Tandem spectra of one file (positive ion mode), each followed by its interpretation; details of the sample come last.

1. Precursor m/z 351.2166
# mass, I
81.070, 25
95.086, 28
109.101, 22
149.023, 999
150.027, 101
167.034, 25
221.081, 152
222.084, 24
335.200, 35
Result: Tentatively 2-O-(2-methoxyethyl) 1-O-nonyl benzene-1,2-dicarboxylate, CCCCCCCCCOC(=O)c1ccccc1C(=O)OCCOC or a related isomer (C20H30O5, [M+H]+). Likely class: Benzene and substituted derivatives. (p = 0.51). Retention time: 327 s.
Fragment ions: 221.081 = C12H13O4+; 149.023 = C8H5O3+

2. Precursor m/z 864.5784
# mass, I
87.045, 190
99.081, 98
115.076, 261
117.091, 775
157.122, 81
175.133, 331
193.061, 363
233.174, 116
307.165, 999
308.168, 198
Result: Small ions: 157.122 C9H17O2+, 117.091 C6H13O2+, 115.076 C6H11O2+, 99.081 C6H11O+, 87.045 C4H7O2+. Retention time: 329 s.

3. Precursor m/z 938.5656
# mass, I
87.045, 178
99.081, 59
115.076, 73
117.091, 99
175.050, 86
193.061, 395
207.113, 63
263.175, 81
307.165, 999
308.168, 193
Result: Small ions: 117.091 C6H13O2+, 115.076 C6H11O2+, 99.081 C6H11O+, 87.045 C4H7O2+. Retention time: 337 s.

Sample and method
Listed for the study as a whole: Homo sapiens, environmental samples
Acquired on: Orbitrap (Q-Exactive)
Study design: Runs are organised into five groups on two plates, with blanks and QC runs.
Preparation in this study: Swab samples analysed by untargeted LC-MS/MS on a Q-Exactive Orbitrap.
Material: swab
